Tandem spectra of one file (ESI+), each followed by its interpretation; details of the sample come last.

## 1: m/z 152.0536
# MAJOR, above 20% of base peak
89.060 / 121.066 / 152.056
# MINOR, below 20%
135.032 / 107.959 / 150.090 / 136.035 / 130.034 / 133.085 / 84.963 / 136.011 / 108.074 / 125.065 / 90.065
No confident formula. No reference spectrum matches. Observed at 0.5 min.

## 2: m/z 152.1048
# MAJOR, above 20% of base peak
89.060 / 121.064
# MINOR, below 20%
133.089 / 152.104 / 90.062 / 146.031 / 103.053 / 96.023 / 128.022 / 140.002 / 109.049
Losses from the precursor: CH5N to 121.064. No confident formula. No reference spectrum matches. Observed at 0.6 min.

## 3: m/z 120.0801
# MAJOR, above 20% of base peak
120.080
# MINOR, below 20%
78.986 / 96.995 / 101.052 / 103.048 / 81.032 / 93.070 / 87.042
Composition C8H10N+; not identified further. A better scan would help confirm this. Observed at 0.7 min.

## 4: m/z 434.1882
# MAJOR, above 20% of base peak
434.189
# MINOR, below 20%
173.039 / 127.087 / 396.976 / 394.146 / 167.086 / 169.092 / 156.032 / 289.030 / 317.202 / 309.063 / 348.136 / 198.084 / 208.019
Tentative composition C25H28N3O2S+. A better scan would help confirm this. Observed at 0.7 min.

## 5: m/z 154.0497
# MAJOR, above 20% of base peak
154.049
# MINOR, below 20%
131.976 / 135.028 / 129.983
Tentative composition C7H8NO3+. Observed at 0.8 min.

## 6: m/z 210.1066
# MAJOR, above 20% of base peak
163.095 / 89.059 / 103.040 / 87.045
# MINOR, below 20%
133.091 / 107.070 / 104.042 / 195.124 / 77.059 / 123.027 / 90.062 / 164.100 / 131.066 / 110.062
Fragments with one fitting formula: 107.070 C4H11O3+, 77.059 C3H9O2+. No confident formula. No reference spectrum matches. Observed at 0.9 min.

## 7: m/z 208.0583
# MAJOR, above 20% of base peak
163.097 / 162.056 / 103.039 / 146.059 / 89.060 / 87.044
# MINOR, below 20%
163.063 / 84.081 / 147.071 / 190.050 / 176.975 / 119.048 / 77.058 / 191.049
Fragments with one fitting formula: 103.039 C4H7O3+, 89.060 C4H9O2+, 87.044 C4H7O2+, 84.081 C5H10N+. Possible markers: 89.060 (polyethylene glycol unit). No confident formula. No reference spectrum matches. Observed at 1.1 min.

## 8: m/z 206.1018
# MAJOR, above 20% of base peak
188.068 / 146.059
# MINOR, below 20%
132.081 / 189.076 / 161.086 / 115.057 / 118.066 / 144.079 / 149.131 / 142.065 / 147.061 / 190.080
Tentative composition C11H13N2O2+. What was isolated is the M+1 isotope of that ion. Observed at 1.6 min.

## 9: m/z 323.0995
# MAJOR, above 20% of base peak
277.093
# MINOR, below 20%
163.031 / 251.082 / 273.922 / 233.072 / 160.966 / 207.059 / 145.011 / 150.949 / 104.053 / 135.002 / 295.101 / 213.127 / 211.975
[M+H]+ of C11H19N2O7P; best candidate, uncertain: CC(C)(C)c1onc(OCP(=O)(O)O)c1CC(N)C(=O)O. (p = 0.66). Observed at 1.9 min.
Peaks: 277.093: C10H18N2O5P+ loss of CH2O2
Possible structures for C11H19N2O7P [M+H]+ (probability): 0.66 CC(C)(C)c1onc(OCP(=O)(O)O)c1CC(N)C(=O)O; 0.34 something else

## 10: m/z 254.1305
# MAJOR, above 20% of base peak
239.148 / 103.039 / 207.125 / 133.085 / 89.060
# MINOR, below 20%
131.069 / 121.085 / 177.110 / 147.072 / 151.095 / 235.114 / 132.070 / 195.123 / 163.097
No confident formula. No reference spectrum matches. Observed at 1.9 min.

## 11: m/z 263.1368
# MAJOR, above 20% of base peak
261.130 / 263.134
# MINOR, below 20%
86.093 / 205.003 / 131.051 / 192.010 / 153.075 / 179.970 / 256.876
Tentative composition C12H20N2NaO3+. Another ion of the same compound would help confirm this. Observed at 1.9 min.

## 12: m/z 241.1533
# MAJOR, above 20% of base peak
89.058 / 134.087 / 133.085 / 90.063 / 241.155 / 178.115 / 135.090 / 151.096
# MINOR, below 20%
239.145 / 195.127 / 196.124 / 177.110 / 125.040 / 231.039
Tentative composition C12H21N2O3+. A better scan would help confirm this. Observed at 1.9 min.

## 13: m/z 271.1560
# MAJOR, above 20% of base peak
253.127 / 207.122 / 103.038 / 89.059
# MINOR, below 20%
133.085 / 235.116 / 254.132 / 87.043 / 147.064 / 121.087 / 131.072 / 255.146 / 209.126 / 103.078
Fragments with one fitting formula: 121.087 C5H13O3+. No confident formula. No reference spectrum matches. Observed at 1.9 min.

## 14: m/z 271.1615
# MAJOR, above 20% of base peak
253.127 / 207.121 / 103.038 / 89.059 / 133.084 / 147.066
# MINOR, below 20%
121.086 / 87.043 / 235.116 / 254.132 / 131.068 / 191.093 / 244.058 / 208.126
Fragments with one fitting formula: 121.086 C5H13O3+, 89.059 C4H9O2+. Possible markers: 89.059 (polyethylene glycol unit). No confident formula. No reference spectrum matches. Observed at 2.0 min.

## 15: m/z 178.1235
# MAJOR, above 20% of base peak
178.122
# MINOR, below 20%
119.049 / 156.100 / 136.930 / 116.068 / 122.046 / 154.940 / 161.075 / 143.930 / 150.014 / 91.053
Composition C11H16NO+; not identified further. A better scan would help confirm this. Observed at 2.0 min.

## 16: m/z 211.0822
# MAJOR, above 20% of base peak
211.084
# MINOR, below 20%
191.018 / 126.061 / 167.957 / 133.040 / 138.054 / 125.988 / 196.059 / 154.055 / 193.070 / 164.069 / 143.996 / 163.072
Composition C8H11N4O3+; not identified further. A better scan would help confirm this. Observed at 2.0 min.

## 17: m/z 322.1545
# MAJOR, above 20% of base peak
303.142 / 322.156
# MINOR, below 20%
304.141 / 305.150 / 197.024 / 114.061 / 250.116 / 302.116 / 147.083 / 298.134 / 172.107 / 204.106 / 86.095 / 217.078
Likely formula C19H19N3O2 ([M+H]+, ion C19H20N3O2+). Observed at 2.0 min.

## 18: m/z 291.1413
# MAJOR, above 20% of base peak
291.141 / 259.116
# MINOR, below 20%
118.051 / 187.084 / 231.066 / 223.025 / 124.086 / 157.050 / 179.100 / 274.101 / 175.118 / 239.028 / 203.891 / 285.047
Losses from the precursor: CH4O to 259.116. Fragments with one fitting formula: 124.086 C6H10N3+. No confident formula. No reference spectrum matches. Observed at 2.1 min.

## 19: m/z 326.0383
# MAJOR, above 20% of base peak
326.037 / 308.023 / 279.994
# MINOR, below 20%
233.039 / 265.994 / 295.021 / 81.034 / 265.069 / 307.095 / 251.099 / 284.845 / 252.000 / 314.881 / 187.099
Tentative composition C11H12N5O3S2+. A better scan would help confirm this. Observed at 2.1 min.

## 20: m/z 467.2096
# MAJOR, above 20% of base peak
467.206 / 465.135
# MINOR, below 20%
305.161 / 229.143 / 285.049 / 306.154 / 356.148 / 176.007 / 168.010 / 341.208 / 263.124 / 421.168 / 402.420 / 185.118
Tentative composition C18H36NaO12+. Another ion of the same compound would help confirm this. Observed at 2.2 min.

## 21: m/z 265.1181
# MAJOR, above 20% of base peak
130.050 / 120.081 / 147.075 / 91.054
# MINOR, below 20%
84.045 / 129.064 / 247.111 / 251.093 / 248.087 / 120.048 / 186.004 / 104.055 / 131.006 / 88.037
[M+H]+ of C13H16N2O4; best candidate, uncertain: Phenylacetylglutamine, NC(=O)CCC(NC(=O)Cc1ccccc1)C(=O)O. (p = 0.58). Observed at 2.2 min.
Peaks: 84.045: C4H6NO+; 91.054: C7H7+; 120.081: C8H10N+; 130.050: C5H8NO3+
Possible structures for C13H16N2O4 [M+H]+ (probability): 0.58 Phenylacetylglutamine, NC(=O)CCC(NC(=O)Cc1ccccc1)C(=O)O; 0.42 something else

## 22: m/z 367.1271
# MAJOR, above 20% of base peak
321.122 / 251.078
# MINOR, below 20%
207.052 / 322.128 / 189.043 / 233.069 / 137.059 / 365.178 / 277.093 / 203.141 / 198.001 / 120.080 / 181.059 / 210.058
Tentative composition C20H19N2O5+. A better scan would help confirm this. (p = 0.79). Observed at 2.2 min.
Peaks: 120.080: C8H10N+; 137.059: C8H9O2+; 189.043: C10H7NO3+•; 207.052: C10H9NO4+•; 233.069: C15H9N2O+; 251.078: C12H13NO5+•; 321.122: C19H17N2O3+ loss of CH2O2

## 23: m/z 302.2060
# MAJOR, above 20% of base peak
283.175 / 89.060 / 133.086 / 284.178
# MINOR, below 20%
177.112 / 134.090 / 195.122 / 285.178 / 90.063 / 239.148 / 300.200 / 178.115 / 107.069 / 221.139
Probably not a sample metabolite as such: magnesium adduct ion, MgC16H31O2Na+. (p = 0.53). Observed at 2.2 min.

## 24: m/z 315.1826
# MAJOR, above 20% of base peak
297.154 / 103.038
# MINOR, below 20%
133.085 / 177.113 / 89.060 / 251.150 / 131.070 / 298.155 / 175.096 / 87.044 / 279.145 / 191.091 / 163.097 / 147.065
Probably not a sample metabolite as such: magnesium adduct ion, MgC15H31O3S+. (p = 0.50). Observed at 2.2 min.

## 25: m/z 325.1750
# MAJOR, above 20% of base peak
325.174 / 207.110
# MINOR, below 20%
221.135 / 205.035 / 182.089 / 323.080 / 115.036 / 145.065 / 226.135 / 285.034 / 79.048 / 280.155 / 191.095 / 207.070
Tentative composition C16H25N2O5+. A better scan would help confirm this. Observed at 2.3 min.

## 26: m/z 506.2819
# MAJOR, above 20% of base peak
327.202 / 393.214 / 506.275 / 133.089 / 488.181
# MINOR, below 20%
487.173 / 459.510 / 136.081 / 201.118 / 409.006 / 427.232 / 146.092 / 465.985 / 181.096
Tentative composition C20H44NO13+. A better scan would help confirm this. Observed at 2.3 min.

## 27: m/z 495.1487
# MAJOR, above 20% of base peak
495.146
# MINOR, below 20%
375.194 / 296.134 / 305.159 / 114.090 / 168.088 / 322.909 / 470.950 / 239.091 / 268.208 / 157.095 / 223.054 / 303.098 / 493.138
Tentative composition C19H28KN4O9+. Another ion of the same compound would help confirm this. Observed at 2.3 min.

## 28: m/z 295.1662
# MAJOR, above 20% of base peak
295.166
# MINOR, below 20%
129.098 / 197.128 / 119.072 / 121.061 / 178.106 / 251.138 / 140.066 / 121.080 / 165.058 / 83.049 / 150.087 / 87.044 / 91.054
Tentative composition C15H23N2O4+. A better scan would help confirm this. Observed at 2.3 min.

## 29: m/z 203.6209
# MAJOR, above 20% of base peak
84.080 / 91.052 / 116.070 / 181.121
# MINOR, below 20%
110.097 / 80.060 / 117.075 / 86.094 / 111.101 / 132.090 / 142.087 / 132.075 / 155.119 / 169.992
No confident formula. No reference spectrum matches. Observed at 2.3 min.

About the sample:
Sample origin: Homo sapiens
Instrument: maXis
Study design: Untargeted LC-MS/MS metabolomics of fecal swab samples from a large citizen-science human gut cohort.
Clinical group: unhealthy (not otherwise specified)
Extract: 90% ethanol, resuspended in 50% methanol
Material: feces
Dataset: AmericanGut3K dataset
Tags: Fecal
MassIVE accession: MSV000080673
